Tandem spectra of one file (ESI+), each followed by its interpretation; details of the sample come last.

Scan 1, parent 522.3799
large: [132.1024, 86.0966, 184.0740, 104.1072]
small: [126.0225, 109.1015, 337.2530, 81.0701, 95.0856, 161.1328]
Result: By mass alone: 161.1328 C12H17+, 132.1024 C6H14NO2+, 109.1015 C8H13+, 104.1072 C5H14NO+, 95.0856 C7H11+, 86.0966 C5H12N+, 81.0701 C6H9+. Possible markers: 104.1072 (choline). No formula scored well. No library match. Retention time: 4.1 min.

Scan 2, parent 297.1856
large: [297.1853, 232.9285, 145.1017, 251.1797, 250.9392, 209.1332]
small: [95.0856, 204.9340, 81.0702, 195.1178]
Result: The ion is C20H25O2+. This scan alone may not settle the call. (p = 0.90). Retention time: 3.9 min.
Assigned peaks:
  297.1853 C20H25O2+ (precursor)
  251.1797 C19H23+ loss of CH2O2
  209.1332 C16H17+ loss of C4H8O2
  195.1178 C15H15+
  145.1017 C11H13+
  95.0856 C7H11+
  81.0702 C6H9+

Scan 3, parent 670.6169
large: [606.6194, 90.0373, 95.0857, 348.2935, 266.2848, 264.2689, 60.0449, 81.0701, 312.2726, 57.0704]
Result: By mass alone: 95.0857 C7H11+, 81.0701 C6H9+, 60.0449 C2H6NO+, 57.0704 C4H9+. Candidate ion formulas, none certain: C41H84NO3S+ (100% of fragment height). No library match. Retention time: 7.0 min.

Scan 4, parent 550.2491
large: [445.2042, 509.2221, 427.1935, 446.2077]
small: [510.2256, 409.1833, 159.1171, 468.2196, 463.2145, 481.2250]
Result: By mass alone: 159.1171 C12H15+. No formula scored well. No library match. Retention time: 4.0 min.

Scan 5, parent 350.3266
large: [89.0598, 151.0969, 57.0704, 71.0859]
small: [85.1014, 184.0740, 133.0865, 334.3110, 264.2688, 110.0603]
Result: [M+NH4]+ of C19H40O4; a weak lead is 2-[2-(2-tridecoxyethoxy)ethoxy]ethanol, CCCCCCCCCCCCCOCCOCCOCCO or something close to it. (p = 0.54). Retention time: 5.6 min.
Assigned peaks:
  264.2688 C18H34N+ loss of CH10O4
  151.0969 C6H15O4+
  85.1014 C6H13+
  71.0859 C5H11+
  57.0704 C4H9+
Candidates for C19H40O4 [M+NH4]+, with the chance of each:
  2-[2-(2-tridecoxyethoxy)ethoxy]ethanol, CCCCCCCCCCCCCOCCOCCOCCO, p=54%
  2-[2-[2-(11-methyldodecoxy)ethoxy]ethoxy]ethanol, CC(C)CCCCCCCCCCOCCOCCOCCO, p=7%
  other, p=39%

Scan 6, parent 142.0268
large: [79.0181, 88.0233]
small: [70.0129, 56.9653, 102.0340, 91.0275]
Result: By mass alone: 102.0340 C7H4N+, 79.0181 C5H3O+. No formula scored well. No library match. Retention time: 4.9 min.

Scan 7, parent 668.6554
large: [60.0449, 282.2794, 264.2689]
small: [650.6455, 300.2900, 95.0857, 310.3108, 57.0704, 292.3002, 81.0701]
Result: Likely the lipid Cer 42:0;O3 (C42H85NO4, [M+H]+). (p = 0.73). Retention time: 5.9 min.
Assigned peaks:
  650.6455 C42H84NO3+ loss of H2O
  310.3108 C20H40NO+
  300.2900 C18H38NO2+
  292.3002 C20H38N+
  282.2794 C18H36NO+
  264.2689 C18H34N+
  95.0857 C7H11+
  81.0701 C6H9+
  60.0449 C2H6NO+
  57.0704 C4H9+

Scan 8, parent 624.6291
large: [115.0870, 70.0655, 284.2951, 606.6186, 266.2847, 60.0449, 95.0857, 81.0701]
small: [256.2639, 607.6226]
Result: The ion is C40H82NO3+. Likely class: Sphingolipids. (p = 0.96). Retention time: 6.1 min.
Assigned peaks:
  606.6186 C40H80NO2+ loss of H2O
  284.2951 C18H38NO+
  266.2847 C18H36N+
  256.2639 C16H34NO+
  95.0857 C7H11+
  81.0701 C6H9+
  70.0655 C4H8N+
  60.0449 C2H6NO+

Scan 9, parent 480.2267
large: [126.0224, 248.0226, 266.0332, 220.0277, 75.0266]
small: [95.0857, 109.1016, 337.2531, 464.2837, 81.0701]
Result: Ion formula probably C21H38NO9S+. (p = 0.54). Retention time: 3.7 min.
Assigned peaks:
  266.0332 C8H12NO7S+
  248.0226 C8H10NO6S+
  220.0277 C7H10NO5S+
  109.1016 C8H13+
  95.0857 C7H11+
  81.0701 C6H9+
  75.0266 C3H7S+

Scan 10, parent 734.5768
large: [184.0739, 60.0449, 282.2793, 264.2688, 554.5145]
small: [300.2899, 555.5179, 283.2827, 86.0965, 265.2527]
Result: Mass differences fit C6H12O6 to 554.5145. By mass alone: 86.0965 C5H12N+, 60.0449 C2H6NO+. No formula scored well. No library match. Retention time: 6.3 min.

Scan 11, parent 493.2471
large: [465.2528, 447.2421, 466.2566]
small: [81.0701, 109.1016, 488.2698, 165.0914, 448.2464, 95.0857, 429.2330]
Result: Mass differences fit CO to 465.2528, CH2O2 to 447.2421. By mass alone: 109.1016 C8H13+, 95.0857 C7H11+, 81.0701 C6H9+. No formula scored well. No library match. Retention time: 3.9 min.

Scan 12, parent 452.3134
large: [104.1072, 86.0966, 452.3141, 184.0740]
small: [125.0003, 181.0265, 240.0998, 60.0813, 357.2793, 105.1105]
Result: Likely formula C22H46NO6P ([M+H]+, ion C22H47NO6P+). Likely class: Glycerophospholipids. (p = 0.98). Retention time: 4.9 min.
Assigned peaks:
  452.3141 C22H47NO6P+ (precursor)
  240.0998 C8H19NO5P+
  184.0740 C5H15NO4P+
  181.0265 C5H10O5P+
  125.0003 C2H6O4P+
  104.1072 C5H14NO+
  86.0966 C5H12N+
  60.0813 C3H10N+

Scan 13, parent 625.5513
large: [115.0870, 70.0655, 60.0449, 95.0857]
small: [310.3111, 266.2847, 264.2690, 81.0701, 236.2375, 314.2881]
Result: [M+H]+ of C37H72N2O5; a weak lead is CCCCCCCCCCCCCCCCCC(=O)OC(CCCCCC)CCCCCCC(=O)NC(CCCN)C(=O)O or something close to it. Likely class: Carboxylic acids and derivatives. (p = 0.52). Retention time: 6.5 min.
Assigned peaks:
  310.3111 C20H40NO+
  266.2847 C18H36N+
  264.2690 C18H34N+
  236.2375 C16H30N+
  115.0870 C5H11N2O+
  95.0857 C7H11+
  81.0701 C6H9+
  70.0655 C4H8N+
  60.0449 C2H6NO+

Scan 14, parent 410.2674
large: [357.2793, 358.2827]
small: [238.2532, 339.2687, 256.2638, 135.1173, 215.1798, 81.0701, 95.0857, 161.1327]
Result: By mass alone: 161.1327 C12H17+, 135.1173 C10H15+, 95.0857 C7H11+, 81.0701 C6H9+. No formula scored well. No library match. Retention time: 4.9 min.

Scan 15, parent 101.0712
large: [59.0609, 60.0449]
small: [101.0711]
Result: Ion formula probably C4H9N2O+. (p = 0.88). Retention time: 5.8 min.
Assigned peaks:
  101.0711 C4H9N2O+ (precursor)
  60.0449 C2H6NO+ loss of C2H3N
  59.0609 C2H7N2+ loss of C2H2O

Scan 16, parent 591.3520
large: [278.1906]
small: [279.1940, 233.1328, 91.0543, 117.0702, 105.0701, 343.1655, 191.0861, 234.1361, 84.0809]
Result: By mass alone: 117.0702 C9H9+, 105.0701 C8H9+, 91.0543 C7H7+. No formula scored well. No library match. Retention time: 3.7 min.

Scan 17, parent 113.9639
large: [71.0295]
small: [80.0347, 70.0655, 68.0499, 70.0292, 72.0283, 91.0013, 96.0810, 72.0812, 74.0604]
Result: No formula scored well. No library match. Retention time: 4.0 min.

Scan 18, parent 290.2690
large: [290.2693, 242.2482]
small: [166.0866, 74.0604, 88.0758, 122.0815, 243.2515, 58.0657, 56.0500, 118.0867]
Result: Likely formula C16H35NO3 ([M+H]+, ion C16H36NO3+). Likely class: Organonitrogen compounds. (p = 0.88). Retention time: 4.4 min.
Assigned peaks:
  290.2693 C16H36NO3+ (precursor)
  242.2482 C15H32NO+ loss of CH4O2
  122.0815 C4H12NO3+
  118.0867 C5H12NO2+
  88.0758 C4H10NO+
  74.0604 C3H8NO+
  58.0657 C3H8N+
  56.0500 C3H6N+
Candidates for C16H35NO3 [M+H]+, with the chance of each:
  N,N-bis(2-hydroxyethyl)dodecan-1-amine oxide, CCCCCCCCCCCC[N+]([O-])(CCO)CCO, p=49%
  other, p=51%

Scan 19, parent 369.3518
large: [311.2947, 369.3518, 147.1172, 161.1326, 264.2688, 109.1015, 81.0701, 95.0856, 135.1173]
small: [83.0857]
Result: The ion is C27H45+. Likely class: Steroids and steroid derivatives. (p = 1.00). Retention time: 5.5 min.
Assigned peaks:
  369.3518 C27H45+ (precursor)
  161.1326 C12H17+
  147.1172 C11H15+
  135.1173 C10H15+
  109.1015 C8H13+
  95.0856 C7H11+
  83.0857 C6H11+
  81.0701 C6H9+

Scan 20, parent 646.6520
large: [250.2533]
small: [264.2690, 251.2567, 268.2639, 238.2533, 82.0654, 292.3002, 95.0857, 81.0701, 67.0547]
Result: Ion formula probably C43H84NO2+. This ion alone may not settle the call. (p = 0.57). Retention time: 6.2 min.
Assigned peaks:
  268.2639 C17H34NO+
  264.2690 C18H34N+
  250.2533 C17H32N+
  238.2533 C16H32N+
  82.0654 C5H8N+

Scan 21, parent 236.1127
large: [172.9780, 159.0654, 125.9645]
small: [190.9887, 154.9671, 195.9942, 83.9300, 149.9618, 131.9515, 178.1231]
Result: The ion is C9H18NO6+. Much of the strong signal is not assigned to this ion. Retention time: 4.3 min.

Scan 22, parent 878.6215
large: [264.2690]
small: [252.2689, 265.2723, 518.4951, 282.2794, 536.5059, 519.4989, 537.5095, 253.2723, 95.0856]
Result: A weak lead: Hex2Cer 34:1;O3, C46H87NO14, [M+H]+. (p = 0.71). Retention time: 6.5 min.
Assigned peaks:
  536.5059 C34H66NO3+
  518.4951 C34H64NO2+
  282.2794 C18H36NO+
  264.2690 C18H34N+
  252.2689 C17H34N+

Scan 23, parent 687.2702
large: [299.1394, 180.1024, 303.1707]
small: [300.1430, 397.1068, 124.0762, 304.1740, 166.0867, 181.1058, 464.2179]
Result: By mass alone: 124.0762 C7H10NO+. Candidate ion formulas, none certain: C33H43N4O10S+ (100% of fragment height). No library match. Retention time: 3.6 min.

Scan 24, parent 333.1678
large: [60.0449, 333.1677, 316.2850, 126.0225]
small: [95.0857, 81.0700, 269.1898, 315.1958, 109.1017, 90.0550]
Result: The ion is C17H26NaO5+. This ion alone may not settle the call. Much of the strong signal is not assigned to this ion. Retention time: 4.6 min.

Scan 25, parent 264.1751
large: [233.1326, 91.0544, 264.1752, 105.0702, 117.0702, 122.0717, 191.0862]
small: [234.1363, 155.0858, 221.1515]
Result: [M+H]+ of C19H21N, probably Nortriptyline, CNCCC=C1c2ccccc2CCc2ccccc21. (p = 0.72). Retention time: 3.7 min.
Assigned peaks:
  264.1752 C19H22N+ (precursor)
  233.1326 C18H17+ loss of CH5N
  191.0862 C15H11+ loss of C4H11N
  155.0858 C12H11+
  117.0702 C9H9+
  105.0702 C8H9+
  91.0544 C7H7+ benzyl/tropylium
Candidates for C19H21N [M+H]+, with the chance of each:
  Nortriptyline, CNCCC=C1c2ccccc2CCc2ccccc21, p=72%
  other, p=28%

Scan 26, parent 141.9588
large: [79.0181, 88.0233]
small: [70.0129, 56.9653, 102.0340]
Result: No formula scored well. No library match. Retention time: 4.5 min.

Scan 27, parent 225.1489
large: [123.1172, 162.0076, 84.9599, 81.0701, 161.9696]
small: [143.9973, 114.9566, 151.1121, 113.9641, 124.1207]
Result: Ion formula probably C13H21O3+. This ion alone may not settle the call. Much of the strong signal is not assigned to this ion. Retention time: 3.6 min.

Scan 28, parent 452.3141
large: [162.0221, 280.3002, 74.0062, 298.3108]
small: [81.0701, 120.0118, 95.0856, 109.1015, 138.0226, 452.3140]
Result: By mass alone: 109.1015 C8H13+, 95.0856 C7H11+, 81.0701 C6H9+. No formula scored well. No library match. Retention time: 5.3 min.

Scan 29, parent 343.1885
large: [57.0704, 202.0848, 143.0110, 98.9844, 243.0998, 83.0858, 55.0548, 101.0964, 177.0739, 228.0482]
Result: [M+H]+ of C14H31O7P; a weak lead is bis(2-butoxyethyl) 2-hydroxyethyl phosphate, CCCCOCCOP(=O)(OCCO)OCCOCCCC or something close to it. Likely class: Organic phosphoric acids and derivatives. (p = 0.52). Retention time: 4.0 min.
Assigned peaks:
  243.0998 C8H20O6P+
  143.0110 C2H8O5P+
  101.0964 C6H13O+
  98.9844 H4O4P+
  83.0858 C6H11+
  57.0704 C4H9+
  55.0548 C4H7+
Candidates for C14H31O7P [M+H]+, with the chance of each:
  bis(2-butoxyethyl) 2-hydroxyethyl phosphate, CCCCOCCOP(=O)(OCCO)OCCOCCCC, p=41%
  CCCCOCCOCCOP(=O)(O)OCCOCCCC (in silico), p=6%
  other, p=53%

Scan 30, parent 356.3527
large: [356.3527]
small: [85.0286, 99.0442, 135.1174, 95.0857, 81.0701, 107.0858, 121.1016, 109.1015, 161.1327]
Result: Ion formula probably C22H46NO2+. (p = 0.52). Retention time: 4.9 min.
Assigned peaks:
  356.3527 C22H46NO2+ (precursor)
  161.1327 C12H17+
  135.1174 C10H15+
  121.1016 C9H13+
  109.1015 C8H13+
  107.0858 C8H11+
  99.0442 C5H7O2+
  95.0857 C7H11+
  85.0286 C4H5O2+
  81.0701 C6H9+

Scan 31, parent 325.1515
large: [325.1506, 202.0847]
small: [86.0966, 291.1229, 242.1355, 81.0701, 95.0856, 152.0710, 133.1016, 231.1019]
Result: By mass alone: 152.0710 C8H10NO2+, 133.1016 C10H13+, 95.0856 C7H11+, 86.0966 C5H12N+, 81.0701 C6H9+. Possible markers: 86.0966 (leucine or isoleucine immonium). No formula scored well. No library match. Retention time: 3.9 min.

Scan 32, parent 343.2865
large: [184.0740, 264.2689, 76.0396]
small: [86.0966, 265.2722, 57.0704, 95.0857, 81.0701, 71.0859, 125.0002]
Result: By mass alone: 95.0857 C7H11+, 86.0966 C5H12N+, 81.0701 C6H9+, 76.0396 C2H6NO2+, 71.0859 C5H11+, 57.0704 C4H9+. No formula scored well. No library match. Retention time: 5.4 min.

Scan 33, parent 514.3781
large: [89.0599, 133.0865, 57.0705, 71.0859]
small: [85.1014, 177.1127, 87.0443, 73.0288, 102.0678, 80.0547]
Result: By mass alone: 133.0865 C6H13O3+, 89.0599 C4H9O2+, 87.0443 C4H7O2+, 85.1014 C6H13+, 73.0288 C3H5O2+, 71.0859 C5H11+, 57.0705 C4H9+. Possible markers: 133.0865 (polyethylene glycol unit), 89.0599 (polyethylene glycol unit). No formula scored well. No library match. Retention time: 5.4 min.

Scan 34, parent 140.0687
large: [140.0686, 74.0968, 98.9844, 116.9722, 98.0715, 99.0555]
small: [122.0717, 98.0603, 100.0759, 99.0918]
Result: By mass alone: 100.0759 C5H10NO+, 99.0555 C4H7N2O+, 98.0715 C4H8N3+, 98.0603 C5H8NO+. No formula scored well. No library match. Retention time: 5.0 min.

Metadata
Organism: Mus musculus
MS platform: Q Exactive
Preparation in this study: Fecal extracts analysed by untargeted LC-MS/MS on a Q Exactive; raw data converted to mzXML and processed with GNPS and MZmine feature detection.
Sample metadata: material: feces
Dataset: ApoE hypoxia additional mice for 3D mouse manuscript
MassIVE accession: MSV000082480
